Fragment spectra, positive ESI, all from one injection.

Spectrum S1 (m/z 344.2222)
dominant, above 33% of base peak	156.1019 [C8H14NO2+ (C13H16O lost)]	200.0918	326.2112 [C21H28NO2+ (H2O lost)]	344.2216 [C21H30NO3+ precursor]
intermediate, 8-33%	145.1012 [C11H13+ (C10H17NO3 lost)]	163.1481 [C12H19+ (C9H11NO3 lost)]	168.1019 [C9H14NO2+ (C12H16O lost)]	182.1176 [C10H16NO2+ (C11H14O lost)]	214.1073	295.1691 [C20H23O2+ (CH7NO lost)]	327.2148
minor, below 8%	170.1176 [C9H16NO2+ (C12H14O lost)]	171.1168 [C13H15+ (C8H15NO3 lost)]	182.0812 [C9H12NO3+ (C12H18 lost)]
Interpretation: C21H30NO3+; most likely C21H29NO3 as [M+H]+. No structure assigned. RT 7.9 min.

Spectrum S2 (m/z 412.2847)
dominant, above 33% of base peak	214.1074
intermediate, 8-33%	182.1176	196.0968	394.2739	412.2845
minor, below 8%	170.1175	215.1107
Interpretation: Ion formula C26H38NO3+; adduct and structure open. Much of the strong signal is not assigned to this ion. RT 8.0 min.

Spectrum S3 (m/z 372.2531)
dominant, above 33% of base peak	156.1020 [C8H14NO2+]	200.0919	354.2426 [C23H32NO2+ (H2O lost)]	372.2530 [C23H34NO3+ precursor]
intermediate, 8-33%	173.1325 [C13H17+ (C10H17NO3 lost)]	175.1482 [C13H19+ (C10H15NO3 lost)]	182.1177 [C10H16NO2+ (C13H18O lost)]	191.1796 [C14H23+ (C9H11NO3 lost)]	214.1074	355.2463
minor, below 8%	95.0855 [C7H11+]	161.1325 [C12H17+]	189.1639 [C14H21+ (C9H13NO3 lost)]	344.2581 [C22H34NO2+ (CO lost)]
Interpretation: C23H34NO3+; most likely C23H33NO3 as [M+H]+. No structure assigned. This scan alone may not settle the call. RT 8.0 min.

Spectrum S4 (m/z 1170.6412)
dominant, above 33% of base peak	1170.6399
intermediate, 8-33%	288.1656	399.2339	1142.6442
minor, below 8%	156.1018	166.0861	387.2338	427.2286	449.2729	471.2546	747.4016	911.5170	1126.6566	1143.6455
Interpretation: Precursor loses CO to 1142.6442. Fragments with one fitting formula: 156.1018 C8H14NO2+. RT 7.8 min.

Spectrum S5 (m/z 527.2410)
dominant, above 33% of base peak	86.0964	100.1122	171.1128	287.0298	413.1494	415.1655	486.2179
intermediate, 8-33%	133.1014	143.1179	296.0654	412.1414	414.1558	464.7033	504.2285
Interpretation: Fragments with one fitting formula: 171.1128 C8H15N2O2+, 143.1179 C7H15N2O+, 133.1014 C10H13+, 100.1122 C6H14N+, 86.0964 C5H12N+. Possible markers: 86.0964 (leucine or isoleucine immonium). RT 7.8 min.

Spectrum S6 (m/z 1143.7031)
dominant, above 33% of base peak	86.0964 [C5H12N+]	128.1069 [C7H14NO+]	156.1019 [C8H14NO2+]	166.0862 [C9H12NO2+]	298.2123 [C15H28N3O3+]	384.2490 [C19H34N3O5+]
intermediate, 8-33%	100.1121 [C6H14N+]	211.1441 [C11H19N2O2+]	224.1644 [C13H22NO2+]	257.1495 [C12H21N2O4+]	493.3021	596.4017	606.3864	1126.6752 [C57H92N9O14+ (NH3 lost)]
Interpretation: [M+NH4]+ of C57H91N9O14; a weak lead is SDZ 90-215, CCC(C)C1C(=O)N(C)C(C(C)CC)C(=O)NCC(=O)N(C)C(C(C)C)C(=O)NC(Cc2ccc(OC)cc2)C(=O)OC(C)C(=O)N2CCCCC2C(=O)N(C)C(C(C)C)C(=O)NC(C(C)C)C(=O)N(C)C(CC(=O)O)C(=O)N1C or something close to it. Likely class: Peptidomimetics. RT 7.8 min.
Ranked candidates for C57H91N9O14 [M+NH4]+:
38% SDZ 90-215, CCC(C)C1C(=O)N(C)C(C(C)CC)C(=O)NCC(=O)N(C)C(C(C)C)C(=O)NC(Cc2ccc(OC)cc2)C(=O)OC(C)C(=O)N2CCCCC2C(=O)N(C)C(C(C)C)C(=O)NC(C(C)C)C(=O)N(C)C(CC(=O)O)C(=O)N1C
62% not listed

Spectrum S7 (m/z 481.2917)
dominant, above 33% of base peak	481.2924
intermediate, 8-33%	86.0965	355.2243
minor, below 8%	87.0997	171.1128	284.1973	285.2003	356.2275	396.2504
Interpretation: Fragments with one fitting formula: 171.1128 C8H15N2O2+, 86.0965 C5H12N+. Possible markers: 86.0965 (leucine or isoleucine immonium). RT 7.9 min.

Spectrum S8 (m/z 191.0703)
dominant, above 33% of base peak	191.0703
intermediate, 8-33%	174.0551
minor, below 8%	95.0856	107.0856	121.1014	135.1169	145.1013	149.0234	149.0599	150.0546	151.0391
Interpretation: Likely calcium adduct ion: CaC5H15N2O3+. RT 7.9 min.

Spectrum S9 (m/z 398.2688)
dominant, above 33% of base peak	168.1018 [C9H14NO2+]	200.0917	214.1073	380.2582 [C25H34NO2+ (H2O lost)]	398.2686 [C25H36NO3+ precursor]
intermediate, 8-33%	143.0855 [C11H11+]	156.1019 [C8H14NO2+]	182.0813 [C9H12NO3+]	182.1176 [C10H16NO2+]	213.1637 [C16H21+ (C9H15NO3 lost)]	217.1949 [C16H25+ (C9H11NO3 lost)]	225.1637 [C17H21+ (C8H15NO3 lost)]	231.1743 [C16H23O+ (C9H13NO2 lost)]	370.2740 [C24H36NO2+ (CO lost)]
Interpretation: Ion formula probably C25H36NO3+. RT 8.1 min.
Ranked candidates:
14% CC1CC(C)C2C(C=CC(C3(C)OC3C)C2C(=O)C2=C(O)C(C(C)C)N(C)C2=O)C1 as [M+H-H2O]+
4% CC=C(C)C1C(C)=CC2C=CCC(C)C2C1C(O)=C1C(=O)C(C(C)C)N(C)C1=O as [M+H]+ (in silico)
82% not listed

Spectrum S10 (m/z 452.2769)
dominant, above 33% of base peak	452.2767 [C26H39NNaO4+ precursor]
intermediate, 8-33%	236.0894 [C10H15NNaO4+]	309.1823 [C19H26NaO2+ (C7H13NO2 lost)]	410.2667 [C24H37NNaO3+ (C2H2O lost)]	411.2706
minor, below 8%	89.0597	124.0734 [C5H11NNaO+]	163.0238	257.1879 [C16H26NaO+ (C10H13NO3 lost)]	310.1855	325.1650	380.2195 [C22H31NNaO3+ (C4H8O lost)]	381.2256	434.2675 [C26H37NNaO3+ (H2O lost)]
Interpretation: C26H39NNaO4+; most likely C26H39NO4 as [M+Na]+. No structure assigned. RT 8.1 min.

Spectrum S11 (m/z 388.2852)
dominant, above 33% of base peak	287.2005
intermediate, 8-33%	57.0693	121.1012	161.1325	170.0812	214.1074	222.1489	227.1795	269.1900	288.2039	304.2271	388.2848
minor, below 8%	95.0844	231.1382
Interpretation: Candidate ion formulas, none certain: C24H38NO3+, score 0.26. Fragments with one fitting formula: 170.0812 C8H12NO3+, 161.1325 C12H17+. RT 8.0 min.

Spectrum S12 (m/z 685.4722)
dominant, above 33% of base peak	100.1121 [C6H14N+]	196.1334 [C11H18NO2+]	210.1490 [C12H20NO2+]	228.1595 [C12H22NO3+]
intermediate, 8-33%	86.0964 [C5H12N+]	186.1490 [C10H20NO2+]	200.1646 [C11H22NO2+]	214.1439 [C11H20NO3+]	314.1964 [C16H28NO5+]	328.2118 [C17H30NO5+]	668.4481 [C35H62N3O9+ (NH3 lost)]
minor, below 8%	211.1524	441.2962 [C23H41N2O6+]	541.3491 [C28H49N2O8+ (C7H16N2O lost)]
Interpretation: C35H65N4O9+; most likely C35H61N3O9 as [M+NH4]+. No structure assigned. Likely class: Peptidomimetics. RT 8.0 min.
Ranked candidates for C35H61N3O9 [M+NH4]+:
10% Enniatin A1, CCC(C)C1C(=O)OC(C(C)C)C(=O)N(C)C(C(C)CC)C(=O)OC(C(C)C)C(=O)N(C)C(C(C)C)C(=O)OC(C(C)C)C(=O)N1C
3% CCC(C)C1C(=O)OC(C(C)C)C(=O)N(C)C(CC(C)C)C(=O)OC(C(C)C)C(=O)N(C)C(C(C)C)C(=O)OC(C(C)C)C(=O)N1C
87% not listed

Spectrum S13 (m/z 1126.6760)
dominant, above 33% of base peak	86.0964 [C5H12N+]	100.1120 [C6H14N+]	128.1069 [C7H14NO+]	156.1018 [C8H14NO2+]	166.0861 [C9H12NO2+]	298.2121 [C15H28N3O3+]	384.2488 [C19H34N3O5+]
intermediate, 8-33%	211.1439 [C11H19N2O2+]	224.1643 [C13H22NO2+]	257.1494 [C12H21N2O4+]	493.3018	596.4011	606.3858	1126.6752 [C57H92N9O14+ precursor]
Interpretation: [M+H]+ of C57H91N9O14; a weak lead is SDZ 90-215, CCC(C)C1C(=O)N(C)C(C(C)CC)C(=O)NCC(=O)N(C)C(C(C)C)C(=O)NC(Cc2ccc(OC)cc2)C(=O)OC(C)C(=O)N2CCCCC2C(=O)N(C)C(C(C)C)C(=O)NC(C(C)C)C(=O)N(C)C(CC(=O)O)C(=O)N1C or something close to it. Likely class: Peptidomimetics. RT 7.9 min.
Ranked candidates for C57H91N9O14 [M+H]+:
39% SDZ 90-215, CCC(C)C1C(=O)N(C)C(C(C)CC)C(=O)NCC(=O)N(C)C(C(C)C)C(=O)NC(Cc2ccc(OC)cc2)C(=O)OC(C)C(=O)N2CCCCC2C(=O)N(C)C(C(C)C)C(=O)NC(C(C)C)C(=O)N(C)C(CC(=O)O)C(=O)N1C
61% not listed

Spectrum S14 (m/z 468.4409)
dominant, above 33% of base peak	311.2943 [C20H39O2+ (C9H19NO lost)]	368.3520 [C23H46NO2+ (C6H12O lost)]	468.4409 [C29H58NO3+ precursor]
intermediate, 8-33%	62.0603 [C2H8NO+]	102.0914 [C5H12NO+]	328.3210 [C20H42NO2+ (C9H16O lost)]	369.3552
minor, below 8%	57.0702 [C4H9+]	81.0699 [C6H9+]	84.0808 [C5H10N+]	85.0648 [C5H9O+]	123.1168 [C9H15+]	312.2979
Interpretation: Likely CCCCCCCCCCCCCCCCCC(=O)OCCN1C(C)(C)CC(O)CC1(C)C or a close isomer (C29H57NO3, [M+H]+). Likely class: Fatty Acyls. RT 8.0 min.
Ranked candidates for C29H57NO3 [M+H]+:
71% CCCCCCCCCCCCCCCCCC(=O)OCCN1C(C)(C)CC(O)CC1(C)C
29% not listed

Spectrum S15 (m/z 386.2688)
dominant, above 33% of base peak	149.0743	214.1074	310.2739	368.2582 [C24H34NO2+ (H2O lost)]	386.2688 [C24H36NO3+ precursor]
intermediate, 8-33%	95.0855 [C7H11+]	119.0856 [C9H11+]	142.0863 [C7H12NO2+]	170.1175 [C9H16NO2+]	173.1325 [C13H17+]	184.0970 [C9H14NO3+]	186.0761	196.1333 [C11H18NO2+ (C13H18O lost)]	203.1795 [C15H23+ (C9H13NO3 lost)]
Interpretation: C24H36NO3+; most likely C24H35NO3 as [M+H]+. No structure assigned. RT 8.1 min.

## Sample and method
Species: Alternaria
Acquired on: Q Exactive
Material: fungal culture extract
Method: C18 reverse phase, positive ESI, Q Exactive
Time: 3 weeks
Extract: ethyl acetate
Study: Chemical and Genetic Fungal Diversity
Keywords: LCMS, ALTERNARIA
Accession: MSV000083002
